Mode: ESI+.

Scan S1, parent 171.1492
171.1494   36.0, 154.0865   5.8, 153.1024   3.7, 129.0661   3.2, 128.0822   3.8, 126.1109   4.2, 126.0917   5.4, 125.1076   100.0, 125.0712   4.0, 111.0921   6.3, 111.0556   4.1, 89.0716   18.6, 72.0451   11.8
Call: Ion C9H19N2O+, likely [M+H]+ of C9H18N2O; structure open. Confidence 0.78. The spectrum may be mixed. tR 93 s. Energy setting: 35.
Peak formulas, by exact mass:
  171.1494 C9H19N2O+ precursor
  126.0917 C7H12NO+
  125.1076 C7H13N2+
  111.0921 C6H11N2+
  89.0716 C3H9N2O+
  72.0451 C3H6NO+

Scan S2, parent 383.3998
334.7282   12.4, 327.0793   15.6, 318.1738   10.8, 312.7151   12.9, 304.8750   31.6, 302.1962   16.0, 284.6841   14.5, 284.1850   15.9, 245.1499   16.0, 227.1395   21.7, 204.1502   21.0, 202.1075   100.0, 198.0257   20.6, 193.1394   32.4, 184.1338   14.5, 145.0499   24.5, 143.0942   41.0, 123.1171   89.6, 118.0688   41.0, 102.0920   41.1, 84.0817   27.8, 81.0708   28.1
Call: Best ion formula, uncertain: C24H51N2O+. A better scan would help confirm this. Some main peaks are unassigned, so the spectrum may be mixed. tR 99 s. Energy setting: 35.

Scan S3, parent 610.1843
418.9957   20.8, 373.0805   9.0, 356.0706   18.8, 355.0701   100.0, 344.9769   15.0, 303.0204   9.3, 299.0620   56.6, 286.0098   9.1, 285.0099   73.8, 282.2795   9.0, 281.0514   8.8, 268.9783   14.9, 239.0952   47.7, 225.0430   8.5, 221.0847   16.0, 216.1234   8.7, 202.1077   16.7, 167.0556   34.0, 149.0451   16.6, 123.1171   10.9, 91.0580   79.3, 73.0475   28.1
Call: Reads as siloxane background ion. Confidence 0.95. tR 100 s. Energy setting: 35.

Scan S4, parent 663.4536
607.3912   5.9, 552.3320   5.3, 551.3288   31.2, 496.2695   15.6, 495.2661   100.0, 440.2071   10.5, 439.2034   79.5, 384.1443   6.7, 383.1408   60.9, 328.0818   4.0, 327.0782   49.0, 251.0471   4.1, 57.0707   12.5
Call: The ion is C42H64O4P+. tR 101 s. Energy setting: 35.

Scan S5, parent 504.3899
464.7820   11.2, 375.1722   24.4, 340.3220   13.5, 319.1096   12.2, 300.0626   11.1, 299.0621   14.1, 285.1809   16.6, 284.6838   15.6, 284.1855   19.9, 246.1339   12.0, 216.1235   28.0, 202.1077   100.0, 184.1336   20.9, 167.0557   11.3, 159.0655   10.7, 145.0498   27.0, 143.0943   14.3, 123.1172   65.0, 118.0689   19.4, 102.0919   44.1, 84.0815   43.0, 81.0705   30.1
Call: Best ion formula, uncertain: C27H54NO7+. Confidence 0.56. tR 103 s. Energy setting: 35.
Peak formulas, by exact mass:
  340.3220 C21H42NO2+
  246.1339 C11H20NO5+
  216.1235 C10H18NO4+
  202.1077 C9H16NO4+
  184.1336 C10H18NO2+
  167.0557 C5H11O6+
  159.0655 C7H11O4+
  145.0498 C6H9O4+
  123.1172 C9H15+
  102.0919 C5H12NO+
  84.0815 C5H10N+
  81.0705 C6H9+

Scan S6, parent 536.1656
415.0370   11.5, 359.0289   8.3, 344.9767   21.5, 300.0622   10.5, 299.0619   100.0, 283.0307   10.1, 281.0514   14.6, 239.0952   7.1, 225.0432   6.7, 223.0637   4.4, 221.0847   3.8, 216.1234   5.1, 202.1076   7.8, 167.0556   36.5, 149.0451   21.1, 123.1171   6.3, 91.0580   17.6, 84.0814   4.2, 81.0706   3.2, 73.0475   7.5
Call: Small ions: 149.0451 C5H9O5+, 123.1171 C9H15+. Formula: undetermined. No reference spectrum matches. tR 105 s. Energy setting: 35.

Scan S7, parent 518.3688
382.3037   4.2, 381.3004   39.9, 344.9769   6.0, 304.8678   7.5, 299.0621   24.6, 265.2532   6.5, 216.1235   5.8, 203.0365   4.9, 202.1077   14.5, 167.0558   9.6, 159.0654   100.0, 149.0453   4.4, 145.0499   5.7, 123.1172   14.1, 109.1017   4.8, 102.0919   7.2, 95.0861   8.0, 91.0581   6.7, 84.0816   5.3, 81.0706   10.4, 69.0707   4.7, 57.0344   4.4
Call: [M+NH4]+ of C27H48O8; a weak lead is 2,3-diacetyloxypropyl 9-acetyloxyoctadecanoate, CCCCCCCCCC(CCCCCCCC(=O)OCC(COC(C)=O)OC(C)=O)OC(C)=O or something close to it. Confidence 0.51. tR 105 s. Energy setting: 35.
Peak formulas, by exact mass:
  381.3004 C23H41O4+
  265.2532 C18H33O+
  216.1235 C10H18NO4+
  202.1077 C9H16NO4+
  167.0558 C5H11O6+
  159.0654 C7H11O4+
  149.0453 C5H9O5+
  145.0499 C6H9O4+
  123.1172 C9H15+
  109.1017 C8H13+
  95.0861 C7H11+
  81.0706 C6H9+
  69.0707 C5H9+
  57.0344 C3H5O+

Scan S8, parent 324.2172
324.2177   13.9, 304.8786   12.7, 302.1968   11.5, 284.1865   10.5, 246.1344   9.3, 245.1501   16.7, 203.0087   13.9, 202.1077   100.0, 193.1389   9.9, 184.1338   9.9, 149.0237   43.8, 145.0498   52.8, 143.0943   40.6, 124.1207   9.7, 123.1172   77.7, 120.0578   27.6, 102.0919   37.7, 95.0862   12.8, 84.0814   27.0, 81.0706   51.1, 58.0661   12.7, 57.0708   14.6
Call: Best ion formula, uncertain: C18H30NO4+. Confidence 0.82. tR 106 s. Energy setting: 35.
Peak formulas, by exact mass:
  324.2177 C18H30NO4+ precursor
  284.1865 C15H26NO4+
  202.1077 C9H16NO4+
  184.1338 C10H18NO2+
  149.0237 C8H5O3+
  145.0498 C6H9O4+
  123.1172 C9H15+
  120.0578 C8H8O+•
  102.0919 C5H12NO+
  95.0862 C7H11+
  84.0814 C5H10N+
  81.0706 C6H9+
  58.0661 C3H8N+
  57.0708 C4H9+

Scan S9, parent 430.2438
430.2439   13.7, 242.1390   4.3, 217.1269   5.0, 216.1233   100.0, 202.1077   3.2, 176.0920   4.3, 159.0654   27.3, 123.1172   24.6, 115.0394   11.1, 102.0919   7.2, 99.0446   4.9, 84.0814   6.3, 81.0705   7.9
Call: Likely COC(=O)CCC(=O)OCCN1C(C)(C)CC(OC(=O)CCC(=O)OC)CC1(C)C (C21H35NO8, [M+H]+). Confidence 0.78. tR 108 s. Energy setting: 35.
Peak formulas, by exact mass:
  430.2439 C21H36NO8+ precursor
  242.1390 C12H20NO4+
  216.1233 C10H18NO4+
  176.0920 C7H14NO4+
  159.0654 C7H11O4+ (piece *CCOC(=O)CCC(=O)OC)
  123.1172 C9H15+
  115.0394 C5H7O3+ (piece *C(=O)CCC(=O)OC)
  102.0919 C5H12NO+
  99.0446 C5H7O2+
  84.0814 C5H10N+ tetrahydropyridinium (piperidine type)
  81.0705 C6H9+
Chance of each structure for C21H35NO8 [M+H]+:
  COC(=O)CCC(=O)OCCN1C(C)(C)CC(OC(=O)CCC(=O)OC)CC1(C)C, p=78%
  not listed, p=22%

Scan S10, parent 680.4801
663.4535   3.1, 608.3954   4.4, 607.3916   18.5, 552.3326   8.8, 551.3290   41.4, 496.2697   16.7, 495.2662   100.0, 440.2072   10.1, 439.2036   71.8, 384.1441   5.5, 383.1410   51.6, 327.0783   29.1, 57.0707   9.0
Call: Likely Tris(2,4-di-tert-butylphenyl)phosphate, CC(C)(C)c1ccc(OP(=O)(Oc2ccc(C(C)(C)C)cc2C(C)(C)C)Oc2ccc(C(C)(C)C)cc2C(C)(C)C)c(C(C)(C)C)c1 (C42H63O4P, [M+NH4]+). Confidence 0.85. tR 109 s. Energy setting: 35.
Peak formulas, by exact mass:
  607.3916 C38H56O4P+
  551.3290 C34H48O4P+
  495.2662 C30H40O4P+
  439.2036 C26H32O4P+
  383.1410 C22H24O4P+
  327.0783 C18H16O4P+
  57.0707 C4H9+ (piece *C(C)(C)C)
Chance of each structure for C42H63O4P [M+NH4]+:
  Tris(2,4-di-tert-butylphenyl)phosphate, CC(C)(C)c1ccc(OP(=O)(Oc2ccc(C(C)(C)C)cc2C(C)(C)C)Oc2ccc(C(C)(C)C)cc2C(C)(C)C)c(C(C)(C)C)c1, p=85%
  not listed, p=15%

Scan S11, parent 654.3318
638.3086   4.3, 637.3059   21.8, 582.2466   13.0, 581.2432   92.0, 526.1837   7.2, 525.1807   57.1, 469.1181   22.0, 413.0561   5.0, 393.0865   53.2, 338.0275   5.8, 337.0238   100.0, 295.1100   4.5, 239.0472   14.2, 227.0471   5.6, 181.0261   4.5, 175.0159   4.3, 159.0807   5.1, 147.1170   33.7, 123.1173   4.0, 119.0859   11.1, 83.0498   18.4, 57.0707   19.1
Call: Best ion formula, uncertain: C33H54NO8P2+. Confidence 0.85. tR 110 s. Energy setting: 35.
Peak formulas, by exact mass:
  637.3059 C33H51O8P2+
  581.2432 C29H43O8P2+
  525.1807 C25H35O8P2+
  469.1181 C21H27O8P2+
  413.0561 C17H19O8P2+
  295.1100 C15H20O4P+
  239.0472 C11H12O4P+
  227.0471 C10H12O4P+
  181.0261 C5H10O5P+
  175.0159 C6H8O4P+
  159.0807 C11H11O+
  147.1170 C11H15+
  123.1173 C9H15+
  119.0859 C9H11+
  83.0498 C5H7O+
  57.0707 C4H9+

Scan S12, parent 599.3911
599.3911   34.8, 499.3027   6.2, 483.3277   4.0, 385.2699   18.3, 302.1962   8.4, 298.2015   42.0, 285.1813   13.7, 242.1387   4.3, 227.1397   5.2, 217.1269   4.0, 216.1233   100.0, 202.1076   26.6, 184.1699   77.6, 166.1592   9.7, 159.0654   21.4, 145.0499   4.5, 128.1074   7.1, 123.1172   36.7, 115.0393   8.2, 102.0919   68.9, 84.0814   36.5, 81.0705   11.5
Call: Best ion formula, uncertain: C31H55N2O9+. Confidence 0.67. tR 115 s. Energy setting: 35.
Peak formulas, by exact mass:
  599.3911 C31H55N2O9+ precursor
  499.3027 C25H43N2O8+
  298.2015 C16H28NO4+
  285.1813 C14H25N2O4+
  242.1387 C12H20NO4+
  227.1397 C11H19N2O3+
  216.1233 C10H18NO4+
  202.1076 C9H16NO4+
  184.1699 C11H22NO+
  166.1592 C11H20N+
  159.0654 C7H11O4+
  145.0499 C6H9O4+
  128.1074 C7H14NO+
  123.1172 C9H15+
  115.0393 C5H7O3+
  102.0919 C5H12NO+
  84.0814 C5H10N+
  81.0705 C6H9+

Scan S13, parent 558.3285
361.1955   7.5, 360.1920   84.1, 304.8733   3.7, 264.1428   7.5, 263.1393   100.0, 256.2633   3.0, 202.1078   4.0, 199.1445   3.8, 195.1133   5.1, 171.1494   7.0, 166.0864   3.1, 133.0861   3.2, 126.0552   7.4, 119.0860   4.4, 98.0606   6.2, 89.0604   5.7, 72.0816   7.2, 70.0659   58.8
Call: Likely CC(C)C(N)C(=O)NC(C(=O)N1CCCC1C(=O)N1CCCC1C(=O)NC(Cc1ccccc1)C(=O)O)C(C)C or a close isomer (C29H43N5O6, [M+H]+). Confidence 0.78. tR 115 s. Energy setting: 35.
Peak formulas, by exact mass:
  360.1920 C19H26N3O4+
  263.1393 C14H19N2O3+
  195.1133 C10H15N2O2+
  171.1494 C9H19N2O+
  126.0552 C6H8NO2+
  119.0860 C9H11+
  98.0606 C5H8NO+
  72.0816 C4H10N+
  70.0659 C4H8N+
Chance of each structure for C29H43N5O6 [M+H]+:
  CC(C)C(N)C(=O)NC(C(=O)N1CCCC1C(=O)N1CCCC1C(=O)NC(Cc1ccccc1)C(=O)O)C(C)C, p=78%
  not listed, p=22%

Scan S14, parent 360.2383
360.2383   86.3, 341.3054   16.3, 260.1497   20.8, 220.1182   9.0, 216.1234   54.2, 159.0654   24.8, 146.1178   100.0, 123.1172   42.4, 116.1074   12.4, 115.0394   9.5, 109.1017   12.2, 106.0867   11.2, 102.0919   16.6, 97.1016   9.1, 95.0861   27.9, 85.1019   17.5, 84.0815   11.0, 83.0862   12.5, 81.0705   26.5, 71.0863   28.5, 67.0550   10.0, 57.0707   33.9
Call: Best ion formula, uncertain: C18H34NO6+. Confidence 0.63. tR 120 s. Energy setting: 35.
Peak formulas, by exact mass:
  360.2383 C18H34NO6+ precursor
  260.1497 C12H22NO5+
  220.1182 C9H18NO5+
  216.1234 C10H18NO4+
  159.0654 C7H11O4+
  123.1172 C9H15+
  115.0394 C5H7O3+
  109.1017 C8H13+
  97.1016 C7H13+
  95.0861 C7H11+
  85.1019 C6H13+
  83.0862 C6H11+
  81.0705 C6H9+
  71.0863 C5H11+
  67.0550 C5H7+
  57.0707 C4H9+

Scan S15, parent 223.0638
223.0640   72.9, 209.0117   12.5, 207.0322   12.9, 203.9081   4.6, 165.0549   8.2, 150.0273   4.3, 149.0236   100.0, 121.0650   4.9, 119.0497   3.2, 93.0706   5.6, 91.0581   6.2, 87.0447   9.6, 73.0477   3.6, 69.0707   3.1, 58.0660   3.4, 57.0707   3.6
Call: Small ions: 93.0706 C7H9+, 87.0447 C4H7O2+. Formula: undetermined. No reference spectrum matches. tR 121 s. Energy setting: 35.

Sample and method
Species: Bacteroides thetaiotaomicron
Instrument: Thermo Q-Exactive HF
Strain: ATCC 29148
Method: HILIC-HRMS
Treatment: 13C-labelled inulin tracer
Time: 24 h
Material: microbial cells
Project: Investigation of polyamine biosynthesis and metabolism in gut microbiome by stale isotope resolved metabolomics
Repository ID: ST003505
